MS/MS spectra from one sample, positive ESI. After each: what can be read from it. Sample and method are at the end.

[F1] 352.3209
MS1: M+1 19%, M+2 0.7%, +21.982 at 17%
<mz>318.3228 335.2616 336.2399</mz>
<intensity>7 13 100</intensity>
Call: Best ion formula, uncertain: C22H42NO2+. Much of the strong signal is not assigned to this ion. Retention time: 102.5 min. Collision energy 35.

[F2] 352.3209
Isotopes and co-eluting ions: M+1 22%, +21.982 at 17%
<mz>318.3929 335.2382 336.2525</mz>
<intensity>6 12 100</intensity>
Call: Best ion formula, uncertain: C22H42NO2+. Much of the strong signal is not assigned to this ion. Retention time: 102.5 min. Collision energy 35.

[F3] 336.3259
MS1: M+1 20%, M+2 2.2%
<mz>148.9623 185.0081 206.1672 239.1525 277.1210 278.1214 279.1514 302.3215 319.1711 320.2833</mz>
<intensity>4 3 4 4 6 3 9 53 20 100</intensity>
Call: Best ion formula, uncertain: C22H42NO+. This scan alone may not settle the call. Much of the strong signal is not assigned to this ion. Retention time: 101.5 min. Collision energy 35.

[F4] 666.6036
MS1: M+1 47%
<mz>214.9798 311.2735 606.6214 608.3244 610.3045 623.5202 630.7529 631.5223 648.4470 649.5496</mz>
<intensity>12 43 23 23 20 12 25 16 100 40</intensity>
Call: Best ion formula, uncertain: C41H80NO5+. This scan alone may not settle the call. Much of the strong signal is not assigned to this ion. Retention time: 100.3 min. Collision energy 35.

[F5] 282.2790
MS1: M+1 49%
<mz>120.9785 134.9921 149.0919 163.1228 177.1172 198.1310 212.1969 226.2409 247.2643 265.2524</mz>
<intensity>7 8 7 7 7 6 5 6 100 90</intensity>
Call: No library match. Formula: undetermined. Neutral losses: NH3 to 265.2524. Retention time: 104.5 min. Collision energy 35.

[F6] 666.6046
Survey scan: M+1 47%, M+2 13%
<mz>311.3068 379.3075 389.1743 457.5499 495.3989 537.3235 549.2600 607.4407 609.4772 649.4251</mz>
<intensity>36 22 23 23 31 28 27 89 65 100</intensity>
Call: Best ion formula, uncertain: C41H80NO5+. This scan alone may not settle the call. Much of the strong signal is not assigned to this ion. Retention time: 99.7 min. Collision energy 35.

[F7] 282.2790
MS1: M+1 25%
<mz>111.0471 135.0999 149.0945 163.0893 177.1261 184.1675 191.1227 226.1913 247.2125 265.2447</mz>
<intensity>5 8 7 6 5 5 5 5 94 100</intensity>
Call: Best ion formula, uncertain: C18H36NO+. Much of the strong signal is not assigned to this ion. Retention time: 104.6 min. Collision energy 35.

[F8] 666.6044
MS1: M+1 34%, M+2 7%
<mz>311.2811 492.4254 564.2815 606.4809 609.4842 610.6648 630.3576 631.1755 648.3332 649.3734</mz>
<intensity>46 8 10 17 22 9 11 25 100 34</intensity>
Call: Best ion formula, uncertain: C41H80NO5+. This scan alone may not settle the call. Much of the strong signal is not assigned to this ion. Retention time: 99.9 min. Collision energy 35.

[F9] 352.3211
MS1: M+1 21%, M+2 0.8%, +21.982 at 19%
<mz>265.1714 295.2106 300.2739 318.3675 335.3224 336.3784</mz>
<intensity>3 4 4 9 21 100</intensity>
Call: Best ion formula, uncertain: C22H42NO2+. Much of the strong signal is not assigned to this ion. Retention time: 102.5 min. Collision energy 35.

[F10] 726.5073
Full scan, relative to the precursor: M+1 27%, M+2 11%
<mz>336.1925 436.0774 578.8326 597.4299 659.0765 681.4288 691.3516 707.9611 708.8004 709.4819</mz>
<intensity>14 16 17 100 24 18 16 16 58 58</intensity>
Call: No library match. Formula: undetermined. Neutral losses: NH3 to 709.4819. Retention time: 99.1 min. Collision energy 35.

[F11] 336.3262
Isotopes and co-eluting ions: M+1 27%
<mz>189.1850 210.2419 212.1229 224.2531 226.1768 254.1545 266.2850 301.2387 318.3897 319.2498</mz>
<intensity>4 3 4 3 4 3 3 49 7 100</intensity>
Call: Best ion formula, uncertain: C22H42NO+. This scan alone may not settle the call. Much of the strong signal is not assigned to this ion. Retention time: 101.3 min. Collision energy 35.

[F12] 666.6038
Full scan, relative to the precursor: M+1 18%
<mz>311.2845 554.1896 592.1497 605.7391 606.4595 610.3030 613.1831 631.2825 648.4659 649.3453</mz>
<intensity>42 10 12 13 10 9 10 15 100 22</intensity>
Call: Best ion formula, uncertain: C41H80NO5+. This scan alone may not settle the call. Much of the strong signal is not assigned to this ion. Retention time: 100.3 min. Collision energy 35.

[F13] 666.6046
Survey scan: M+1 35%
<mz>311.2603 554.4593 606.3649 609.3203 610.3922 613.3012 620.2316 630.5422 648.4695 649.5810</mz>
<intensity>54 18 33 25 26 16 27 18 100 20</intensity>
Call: Best ion formula, uncertain: C41H80NO5+. This scan alone may not settle the call. Much of the strong signal is not assigned to this ion. Retention time: 100.3 min. Collision energy 35.

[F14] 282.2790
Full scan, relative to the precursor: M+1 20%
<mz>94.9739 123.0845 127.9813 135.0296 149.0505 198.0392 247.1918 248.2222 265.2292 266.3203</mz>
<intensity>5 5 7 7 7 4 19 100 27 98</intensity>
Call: Best ion formula, uncertain: C18H36NO+. Much of the strong signal is not assigned to this ion. Retention time: 104.6 min. Collision energy 35.

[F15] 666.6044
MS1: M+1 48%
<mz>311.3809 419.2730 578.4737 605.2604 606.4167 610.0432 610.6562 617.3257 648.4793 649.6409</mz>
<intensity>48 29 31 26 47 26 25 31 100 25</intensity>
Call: Best ion formula, uncertain: C41H80NO5+. This scan alone may not settle the call. Much of the strong signal is not assigned to this ion. Retention time: 103.1 min. Collision energy 35.

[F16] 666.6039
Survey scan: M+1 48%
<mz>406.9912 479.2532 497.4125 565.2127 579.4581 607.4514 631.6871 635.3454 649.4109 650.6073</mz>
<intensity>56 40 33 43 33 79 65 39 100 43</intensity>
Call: Best ion formula, uncertain: C41H80NO5+. This scan alone may not settle the call. Much of the strong signal is not assigned to this ion. Retention time: 99.3 min. Collision energy 35.

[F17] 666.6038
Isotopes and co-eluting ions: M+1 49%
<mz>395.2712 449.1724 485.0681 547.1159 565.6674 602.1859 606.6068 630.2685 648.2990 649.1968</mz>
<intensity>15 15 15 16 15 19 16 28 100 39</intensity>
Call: Best ion formula, uncertain: C41H80NO5+. This scan alone may not settle the call. Much of the strong signal is not assigned to this ion. Retention time: 99.8 min. Collision energy 35.

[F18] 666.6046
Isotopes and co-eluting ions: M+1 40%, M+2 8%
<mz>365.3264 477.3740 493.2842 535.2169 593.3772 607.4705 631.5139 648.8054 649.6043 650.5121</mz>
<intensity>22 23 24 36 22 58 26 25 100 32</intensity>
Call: Best ion formula, uncertain: C41H80NO5+. This scan alone may not settle the call. Much of the strong signal is not assigned to this ion. Retention time: 100.1 min. Collision energy 35.

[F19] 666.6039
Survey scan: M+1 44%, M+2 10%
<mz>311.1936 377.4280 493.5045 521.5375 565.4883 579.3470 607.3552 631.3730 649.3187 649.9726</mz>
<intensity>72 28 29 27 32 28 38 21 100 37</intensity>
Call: Best ion formula, uncertain: C41H80NO5+. This scan alone may not settle the call. Much of the strong signal is not assigned to this ion. Retention time: 100.1 min. Collision energy 35.

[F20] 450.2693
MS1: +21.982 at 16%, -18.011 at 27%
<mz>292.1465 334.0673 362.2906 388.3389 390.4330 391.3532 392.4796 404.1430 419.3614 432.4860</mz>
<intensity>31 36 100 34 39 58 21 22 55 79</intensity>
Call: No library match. Formula: undetermined. Retention time: 99.2 min. Collision energy 35.

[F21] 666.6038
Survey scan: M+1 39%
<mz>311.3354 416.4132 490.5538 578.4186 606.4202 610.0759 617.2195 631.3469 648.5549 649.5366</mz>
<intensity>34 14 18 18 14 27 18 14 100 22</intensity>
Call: Best ion formula, uncertain: C41H80NO5+. This scan alone may not settle the call. Much of the strong signal is not assigned to this ion. Retention time: 99.0 min. Collision energy 35.

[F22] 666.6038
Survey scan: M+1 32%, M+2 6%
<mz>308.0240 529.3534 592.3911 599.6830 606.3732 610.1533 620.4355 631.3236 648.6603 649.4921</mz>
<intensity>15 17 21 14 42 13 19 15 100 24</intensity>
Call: Best ion formula, uncertain: C41H80NO5+. This scan alone may not settle the call. Much of the strong signal is not assigned to this ion. Retention time: 99.9 min. Collision energy 35.

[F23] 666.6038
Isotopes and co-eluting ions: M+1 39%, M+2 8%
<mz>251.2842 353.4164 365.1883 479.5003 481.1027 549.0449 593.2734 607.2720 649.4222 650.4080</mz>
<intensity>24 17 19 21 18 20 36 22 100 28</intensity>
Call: Best ion formula, uncertain: C41H80NO5+. This scan alone may not settle the call. Much of the strong signal is not assigned to this ion. Retention time: 99.7 min. Collision energy 35.

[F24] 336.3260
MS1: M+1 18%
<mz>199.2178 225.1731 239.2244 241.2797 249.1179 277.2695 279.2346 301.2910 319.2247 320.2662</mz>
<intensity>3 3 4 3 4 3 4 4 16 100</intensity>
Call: Best ion formula, uncertain: C22H42NO+. This scan alone may not settle the call. Much of the strong signal is not assigned to this ion. Retention time: 101.4 min. Collision energy 35.

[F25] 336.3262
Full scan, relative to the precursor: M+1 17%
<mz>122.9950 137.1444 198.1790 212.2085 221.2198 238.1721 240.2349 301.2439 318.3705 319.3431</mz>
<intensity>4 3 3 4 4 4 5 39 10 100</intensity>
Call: Best ion formula, uncertain: C22H42NO+. This scan alone may not settle the call. Much of the strong signal is not assigned to this ion. Retention time: 101.3 min. Collision energy 35.

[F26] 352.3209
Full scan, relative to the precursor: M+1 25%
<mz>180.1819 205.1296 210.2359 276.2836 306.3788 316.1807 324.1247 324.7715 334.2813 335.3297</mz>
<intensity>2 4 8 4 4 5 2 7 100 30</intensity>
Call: Best ion formula, uncertain: C22H42NO2+. This scan alone may not settle the call. Much of the strong signal is not assigned to this ion. Retention time: 101.0 min. Collision energy 35.

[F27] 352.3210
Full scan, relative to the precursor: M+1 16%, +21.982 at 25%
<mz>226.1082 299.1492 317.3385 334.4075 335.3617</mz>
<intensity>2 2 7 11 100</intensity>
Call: Best ion formula, uncertain: C22H42NO2+. Much of the strong signal is not assigned to this ion. Retention time: 102.8 min. Collision energy 35.

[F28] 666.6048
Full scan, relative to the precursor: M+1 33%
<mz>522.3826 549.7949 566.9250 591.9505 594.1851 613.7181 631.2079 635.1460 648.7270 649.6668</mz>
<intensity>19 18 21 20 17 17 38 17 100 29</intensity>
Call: Best ion formula, uncertain: C41H80NO5+. This scan alone may not settle the call. Much of the strong signal is not assigned to this ion. Retention time: 99.0 min. Collision energy 35.

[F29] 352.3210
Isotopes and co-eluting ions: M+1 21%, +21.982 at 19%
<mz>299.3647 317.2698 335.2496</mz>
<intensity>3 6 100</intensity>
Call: Ion formula C22H42NO2+; adduct and structure open. This scan alone may not settle the call. Much of the strong signal is not assigned to this ion. Retention time: 102.4 min. Collision energy 35.

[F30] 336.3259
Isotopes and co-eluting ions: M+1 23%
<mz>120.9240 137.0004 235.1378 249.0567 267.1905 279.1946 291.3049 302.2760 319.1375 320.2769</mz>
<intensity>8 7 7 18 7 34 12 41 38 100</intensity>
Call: Best ion formula, uncertain: C22H42NO+. This scan alone may not settle the call. Much of the strong signal is not assigned to this ion. Retention time: 101.4 min. Collision energy 35.

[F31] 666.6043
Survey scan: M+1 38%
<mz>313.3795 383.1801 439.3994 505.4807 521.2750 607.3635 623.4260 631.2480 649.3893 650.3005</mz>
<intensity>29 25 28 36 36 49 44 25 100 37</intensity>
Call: Best ion formula, uncertain: C41H80NO5+. This scan alone may not settle the call. Much of the strong signal is not assigned to this ion. Retention time: 99.2 min. Collision energy 35.

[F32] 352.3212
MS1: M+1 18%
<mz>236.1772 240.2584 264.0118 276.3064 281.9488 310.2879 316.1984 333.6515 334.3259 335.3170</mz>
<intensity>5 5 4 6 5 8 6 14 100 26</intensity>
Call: Best ion formula, uncertain: C22H42NO2+. Much of the strong signal is not assigned to this ion. Retention time: 100.9 min. Collision energy 35.

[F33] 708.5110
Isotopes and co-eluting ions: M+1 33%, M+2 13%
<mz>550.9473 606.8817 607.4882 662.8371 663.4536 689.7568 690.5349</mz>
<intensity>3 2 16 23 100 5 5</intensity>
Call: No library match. Candidate ion formulas, none certain: C44H71NO4P+ (46% of fragment height). Neutral losses: C2H7N to 663.4536. Retention time: 101.2 min. Collision energy 35.

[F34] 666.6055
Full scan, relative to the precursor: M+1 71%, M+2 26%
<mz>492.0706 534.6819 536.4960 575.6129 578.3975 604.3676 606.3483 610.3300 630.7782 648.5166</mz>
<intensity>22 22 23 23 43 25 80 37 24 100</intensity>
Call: Best ion formula, uncertain: C41H80NO5+. This scan alone may not settle the call. Much of the strong signal is not assigned to this ion. Retention time: 103.1 min. Collision energy 35.

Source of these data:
Instrument: LTQ-FT (Thermo Fisher Scientific)
This injection: blank or medium control
Project: LC-MS analysis of parsley
Repository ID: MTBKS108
